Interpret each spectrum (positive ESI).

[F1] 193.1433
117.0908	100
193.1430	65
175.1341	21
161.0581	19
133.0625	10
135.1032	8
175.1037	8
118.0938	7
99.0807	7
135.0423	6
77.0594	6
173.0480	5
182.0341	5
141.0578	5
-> C9H21O4+; most likely C9H20O4 as [M+H]+. No structure assigned. (p = 0.81). It comes off at 137 s.
Peak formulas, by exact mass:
77.0594: C3H9O2+
99.0807: C6H11O+ (C3H10O3 lost)
117.0908: C6H13O2+ (C3H8O2 lost)
193.1430: precursor

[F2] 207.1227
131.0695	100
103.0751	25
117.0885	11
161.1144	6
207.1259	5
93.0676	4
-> C9H19O5+; most likely C9H18O5 as [M+H]+. No structure assigned. A better scan would help confirm this. (p = 0.92). It comes off at 137 s.
Candidates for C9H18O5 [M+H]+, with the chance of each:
2-(2-hydroxypropoxy)propyl 2-hydroxypropanoate, CC(O)COC(C)COC(=O)C(C)O, p=0.15
CC(O)COCC(C)OC(=O)C(C)O (in silico), p=0.03
not listed, p=0.82
Peak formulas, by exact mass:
103.0751: C5H11O2+
131.0695: C6H11O3+ (C3H8O2 lost)

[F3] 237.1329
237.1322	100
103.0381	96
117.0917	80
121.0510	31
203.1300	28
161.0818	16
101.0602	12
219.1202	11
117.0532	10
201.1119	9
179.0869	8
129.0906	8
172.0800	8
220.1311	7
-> C10H21O6+; most likely C10H20O6 as [M+H]+. No structure assigned. (p = 0.82). It comes off at 139 s.
Peak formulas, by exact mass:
101.0602: C5H9O2+
103.0381: C4H7O3+
117.0917: C6H13O2+
129.0906: C7H13O2+
161.0818: C7H13O4+ (C3H8O2 lost)
201.1119: C10H17O4+ (2 H2O lost)
237.1322: precursor

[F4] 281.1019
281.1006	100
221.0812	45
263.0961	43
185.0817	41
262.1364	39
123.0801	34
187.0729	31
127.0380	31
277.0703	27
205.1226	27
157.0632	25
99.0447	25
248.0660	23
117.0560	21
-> Ion formula probably C14H17O6+. May be an in-source fragment. It comes off at 142 s.

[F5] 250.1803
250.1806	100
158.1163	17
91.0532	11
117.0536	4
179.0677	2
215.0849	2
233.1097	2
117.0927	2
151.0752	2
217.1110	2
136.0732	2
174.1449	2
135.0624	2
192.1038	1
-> C15H24NO2+; most likely C15H23NO2 as [M+H]+. No structure assigned. (p = 0.84). It comes off at 143 s.
Peak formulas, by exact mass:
91.0532: C7H7+
151.0752: C9H11O2+ (C6H13N lost)
158.1163: C8H16NO2+ (C7H8 lost)
250.1806: precursor

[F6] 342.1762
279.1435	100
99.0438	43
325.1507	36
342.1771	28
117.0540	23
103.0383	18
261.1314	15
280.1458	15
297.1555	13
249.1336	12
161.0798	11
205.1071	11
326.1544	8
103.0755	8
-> C13H28NO9+; most likely C13H24O9 as [M+NH4]+. No structure assigned. (p = 0.81). It comes off at 145 s.
Peak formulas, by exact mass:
99.0438: C5H7O2+
103.0383: C4H7O3+
103.0755: C5H11O2+
117.0540: C5H9O3+
161.0798: C7H13O4+
205.1071: C9H17O5+
249.1336: C11H21O6+ (C2H7NO3 lost)
261.1314: C12H21O6+ (CH7NO3 lost)
279.1435: C12H23O7+ (CH5NO2 lost)
297.1555: C12H25O8+ (CH3NO lost)
325.1507: C13H25O9+ (NH3 lost)
342.1771: precursor

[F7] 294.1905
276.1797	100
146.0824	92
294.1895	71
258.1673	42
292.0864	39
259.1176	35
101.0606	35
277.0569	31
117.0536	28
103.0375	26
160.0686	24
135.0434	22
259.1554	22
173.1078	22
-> Ion formula probably C13H28NO6+. A better scan would help confirm this. It comes off at 148 s.

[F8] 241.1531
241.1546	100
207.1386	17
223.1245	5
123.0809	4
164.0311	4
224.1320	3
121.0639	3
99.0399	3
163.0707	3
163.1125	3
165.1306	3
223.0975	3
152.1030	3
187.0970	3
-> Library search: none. Formula: undetermined. It comes off at 149 s.

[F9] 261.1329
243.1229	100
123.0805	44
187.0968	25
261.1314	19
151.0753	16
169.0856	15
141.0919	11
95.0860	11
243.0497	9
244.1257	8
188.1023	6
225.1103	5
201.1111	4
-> C12H21O6+; most likely C12H20O6 as [M+H]+. No structure assigned. (p = 0.73). It comes off at 152 s.
Peak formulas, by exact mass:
95.0860: C7H11+
123.0805: C8H11O+
141.0919: C8H13O2+
151.0753: C9H11O2+
169.0856: C9H13O3+ (C3H8O3 lost)
187.0968: C9H15O4+ (C3H6O2 lost)
201.1111: C10H17O4+ (C2H4O2 lost)
225.1103: C12H17O4+ (2 H2O lost)
243.1229: C12H19O5+ (H2O lost)
261.1314: precursor

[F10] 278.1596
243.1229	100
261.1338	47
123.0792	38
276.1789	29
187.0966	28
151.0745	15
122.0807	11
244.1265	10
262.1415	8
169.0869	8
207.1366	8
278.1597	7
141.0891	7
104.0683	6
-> C12H24NO6+; most likely C12H20O6 as [M+NH4]+. No structure assigned. (p = 0.88). It comes off at 152 s.
Peak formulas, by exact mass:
123.0792: C8H11O+
151.0745: C9H11O2+
169.0869: C9H13O3+
187.0966: C9H15O4+ (C3H9NO2 lost)
243.1229: C12H19O5+ (H2O + NH3 lost)
261.1338: C12H21O6+ (NH3 lost)
278.1597: precursor

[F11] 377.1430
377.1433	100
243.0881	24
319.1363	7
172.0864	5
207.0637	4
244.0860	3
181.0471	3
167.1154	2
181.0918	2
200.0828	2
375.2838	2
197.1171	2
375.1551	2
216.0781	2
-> Tentatively Riboflavin, Cc1cc2nc3c(=O)[nH]c(=O)nc-3n(CC(O)C(O)C(O)CO)c2cc1C (C17H20N4O6, [M+H]+). Likely class: Pteridines and derivatives. (p = 0.56). It comes off at 152 s.
Candidates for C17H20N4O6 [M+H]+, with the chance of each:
Riboflavin, Cc1cc2nc3c(=O)[nH]c(=O)nc-3n(CC(O)C(O)C(O)CO)c2cc1C, p=0.56
not listed, p=0.44
Peak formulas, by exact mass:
172.0864: C10H10N3+
181.0471: C7H7N3O3+•
181.0918: C4H13N4O4+
197.1171: C11H17O3+
243.0881: C12H11N4O2+
244.0860: C16H10N3+
377.1433: precursor

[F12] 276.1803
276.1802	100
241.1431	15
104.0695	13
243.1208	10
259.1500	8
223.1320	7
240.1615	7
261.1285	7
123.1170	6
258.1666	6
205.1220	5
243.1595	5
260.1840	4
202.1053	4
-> Ion formula probably C13H26NO5+. It comes off at 153 s.

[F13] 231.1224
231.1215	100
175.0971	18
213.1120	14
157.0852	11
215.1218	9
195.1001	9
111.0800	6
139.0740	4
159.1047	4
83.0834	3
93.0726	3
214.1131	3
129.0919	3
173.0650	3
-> Ion formula probably C11H19O5+. (p = 0.88). It comes off at 157 s.
Peak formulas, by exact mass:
111.0800: C7H11O+
129.0919: C7H13O2+
139.0740: C8H11O2+ (C3H8O3 lost)
157.0852: C8H13O3+ (C3H6O2 lost)
175.0971: C8H15O4+ (C3H4O lost)
195.1001: C11H15O3+ (2 H2O lost)
213.1120: C11H17O4+ (H2O lost)
231.1215: precursor

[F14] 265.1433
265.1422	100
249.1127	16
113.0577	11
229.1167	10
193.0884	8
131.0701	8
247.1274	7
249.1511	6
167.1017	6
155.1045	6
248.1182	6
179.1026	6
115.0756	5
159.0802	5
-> C15H21O4+; most likely C15H20O4 as [M+H]+. No structure assigned. It comes off at 158 s.

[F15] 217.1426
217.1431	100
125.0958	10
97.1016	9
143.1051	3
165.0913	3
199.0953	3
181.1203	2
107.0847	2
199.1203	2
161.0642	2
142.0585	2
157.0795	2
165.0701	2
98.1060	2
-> Ion formula probably C11H21O4+. It comes off at 159 s.

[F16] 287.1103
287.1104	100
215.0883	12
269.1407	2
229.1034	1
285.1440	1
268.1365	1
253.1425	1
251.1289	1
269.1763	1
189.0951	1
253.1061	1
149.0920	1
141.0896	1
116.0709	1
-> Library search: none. Ranked ion formulas (unconfirmed): C17H19O2S+ (35% of fragment height). Small ions: 116.0709 C5H10NO2+. It comes off at 161 s.

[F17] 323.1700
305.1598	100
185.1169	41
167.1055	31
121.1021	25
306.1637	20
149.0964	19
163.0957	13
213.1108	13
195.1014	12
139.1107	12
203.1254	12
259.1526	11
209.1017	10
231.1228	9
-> Ion formula probably C14H27O8+. (p = 0.81). It comes off at 161 s.
Peak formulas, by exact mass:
121.1021: C9H13+
139.1107: C9H15O+
149.0964: C10H13O+
163.0957: C7H15O4+
167.1055: C10H15O2+
185.1169: C10H17O3+
195.1014: C11H15O3+
209.1017: C8H17O6+
213.1108: C11H17O4+
231.1228: C11H19O5+ (C3H8O3 lost)
259.1526: C13H23O5+ (CH2O2 + H2O lost)
305.1598: C14H25O7+ (H2O lost)

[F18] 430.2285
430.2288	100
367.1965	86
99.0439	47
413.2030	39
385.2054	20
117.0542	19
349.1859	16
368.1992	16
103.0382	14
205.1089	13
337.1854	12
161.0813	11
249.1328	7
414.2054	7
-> C17H36NO11+; most likely C17H32O11 as [M+NH4]+. No structure assigned. (p = 0.86). It comes off at 163 s.
Peak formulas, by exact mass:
99.0439: C5H7O2+
103.0382: C4H7O3+
117.0542: C5H9O3+
161.0813: C7H13O4+
205.1089: C12H15NO2+•
249.1328: C11H21O6+
337.1854: C15H29O8+ (C2H7NO3 lost)
349.1859: C16H29O8+ (CH7NO3 lost)
367.1965: C16H31O9+ (CH5NO2 lost)
385.2054: C16H33O10+ (CH3NO lost)
413.2030: C17H33O11+ (NH3 lost)
430.2288: precursor

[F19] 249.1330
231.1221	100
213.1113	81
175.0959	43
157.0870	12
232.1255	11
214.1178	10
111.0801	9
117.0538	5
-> A weak lead: MG 8:1;O2, C11H20O6, [M+H]+. (p = 0.53). It comes off at 163 s.
Peak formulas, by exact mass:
111.0801: C7H11O+
117.0538: C5H9O3+
157.0870: C8H13O3+ (C3H8O3 lost)
175.0959: C8H15O4+ (C3H6O2 lost)
213.1113: C11H17O4+ (2 H2O lost)
231.1221: C11H19O5+ (H2O lost)

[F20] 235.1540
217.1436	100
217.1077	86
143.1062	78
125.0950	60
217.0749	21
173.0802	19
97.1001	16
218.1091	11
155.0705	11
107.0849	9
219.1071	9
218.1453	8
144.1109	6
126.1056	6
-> A weak lead: MG 8:0;O, C11H22O5, [M+H]+. (p = 0.78). It comes off at 167 s.
Peak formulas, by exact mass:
97.1001: C7H13+
107.0849: C8H11+
125.0950: C8H13O+
143.1062: C8H15O2+ (C3H8O3 lost)
155.0705: C8H11O3+ (C3H12O2 lost)
173.0802: C8H13O4+ (C3H10O lost)
217.1436: C11H21O4+ (H2O lost)

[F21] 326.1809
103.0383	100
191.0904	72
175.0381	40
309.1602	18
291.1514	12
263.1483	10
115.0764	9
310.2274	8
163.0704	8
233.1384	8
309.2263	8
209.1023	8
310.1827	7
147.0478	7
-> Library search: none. Formula: undetermined. Small ions: 115.0764 C6H11O2+, 103.0383 C4H7O3+. It comes off at 168 s.

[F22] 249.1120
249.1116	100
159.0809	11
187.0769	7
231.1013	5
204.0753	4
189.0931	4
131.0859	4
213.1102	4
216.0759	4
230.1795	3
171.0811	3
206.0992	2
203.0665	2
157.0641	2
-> Composition C14H17O4+; not identified further. It comes off at 170 s.

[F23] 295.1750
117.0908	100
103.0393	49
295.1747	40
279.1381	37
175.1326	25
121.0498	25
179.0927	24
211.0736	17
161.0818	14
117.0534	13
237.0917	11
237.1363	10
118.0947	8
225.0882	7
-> C13H27O7+; most likely C13H26O7 as [M+H]+. No structure assigned. (p = 0.83). It comes off at 172 s.
Peak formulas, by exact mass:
103.0393: C4H7O3+
117.0534: C5H9O3+
117.0908: C6H13O2+
121.0498: C4H9O4+
161.0818: C7H13O4+
175.1326: C9H19O3+
295.1747: precursor

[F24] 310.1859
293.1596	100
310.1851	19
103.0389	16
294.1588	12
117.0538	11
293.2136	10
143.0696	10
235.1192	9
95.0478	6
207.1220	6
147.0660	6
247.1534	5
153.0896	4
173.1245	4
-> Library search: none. Ranked ion formulas (unconfirmed): C13H28NO7+ (70% of fragment height). If right, neutral C13H24O7, [M+NH4]+. If C13H28NO7+: assigned ions: 293.1596 C13H25O7+, 247.1534 C12H23O5+, 207.1220 C9H19O5+, 153.0896 C9H13O2+, 147.0660 C6H11O4+, 143.0696 C7H11O3+, 117.0538 C5H9O3+, 103.0389 C4H7O3+. Neutral losses: NH3 to 293.1596. It comes off at 178 s.

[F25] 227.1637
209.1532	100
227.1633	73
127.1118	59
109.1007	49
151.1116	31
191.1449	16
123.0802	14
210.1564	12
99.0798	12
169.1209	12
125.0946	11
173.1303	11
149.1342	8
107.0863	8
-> C13H23O3+; most likely C13H22O3 as [M+H]+. No structure assigned. (p = 0.88). It comes off at 180 s.
Candidates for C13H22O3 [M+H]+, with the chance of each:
6,6-dimethyl-2,5,10-undecanetrione, CC(=O)CCCC(C)(C)C(=O)CCC(C)=O, p=0.19
not listed, p=0.81
Peak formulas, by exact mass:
99.0798: C6H11O+
107.0863: C8H11+
109.1007: C8H13+
123.0802: C8H11O+
127.1118: C8H15O+
151.1116: C10H15O+ (C3H8O2 lost)
169.1209: C10H17O2+ (C3H6O lost)
209.1532: C13H21O2+ (H2O lost)
227.1633: precursor

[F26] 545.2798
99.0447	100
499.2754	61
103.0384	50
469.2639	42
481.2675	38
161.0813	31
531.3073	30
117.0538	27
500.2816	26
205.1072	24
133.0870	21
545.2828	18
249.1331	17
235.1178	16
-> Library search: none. Formula: undetermined. Neutral losses: CH2O2 to 499.2754. Small ions: 117.0538 C5H9O3+, 103.0384 C4H7O3+, 99.0447 C5H7O2+. It comes off at 184 s.

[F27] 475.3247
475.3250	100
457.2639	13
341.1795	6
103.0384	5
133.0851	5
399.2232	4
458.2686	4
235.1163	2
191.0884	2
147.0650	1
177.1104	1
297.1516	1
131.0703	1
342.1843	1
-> Composition C24H44N4NaO4+; not identified further. This ion alone may not settle the call. It comes off at 185 s.

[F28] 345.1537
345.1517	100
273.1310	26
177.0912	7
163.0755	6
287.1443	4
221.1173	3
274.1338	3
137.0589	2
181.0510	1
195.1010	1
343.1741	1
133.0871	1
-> C14H26NaO8+; most likely C14H26O8 as [M+Na]+. No structure assigned. (p = 0.72). It comes off at 194 s.
Peak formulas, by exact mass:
133.0871: C6H13O3+
137.0589: C8H9O2+
163.0755: C10H11O2+
177.0912: C11H13O2+
195.1010: C11H15O3+
221.1173: C13H17O3+
287.1443: C12H24NaO6+ (C2H2O2 lost)
345.1517: precursor

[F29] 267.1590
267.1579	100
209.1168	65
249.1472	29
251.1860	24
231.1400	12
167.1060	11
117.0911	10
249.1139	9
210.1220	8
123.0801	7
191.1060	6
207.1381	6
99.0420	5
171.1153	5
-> C15H23O4+; most likely C15H22O4 as [M+H]+. No structure assigned. (p = 0.85). It comes off at 194 s.
Candidates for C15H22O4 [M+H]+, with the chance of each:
CC1=COC2OC3(C)CCC4C(C)CCC1C24OO3, p=0.20
not listed, p=0.80
Peak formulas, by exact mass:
117.0911: C6H13O2+
123.0801: C8H11O+
167.1060: C10H15O2+
191.1060: C12H15O2+ (C3H8O2 lost)
207.1381: C13H19O2+ (C2H4O2 lost)
209.1168: C12H17O3+ (C3H6O lost)
249.1472: C15H21O3+ (H2O lost)
267.1579: precursor

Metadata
Instrument: maXis
Run type: blank
Title: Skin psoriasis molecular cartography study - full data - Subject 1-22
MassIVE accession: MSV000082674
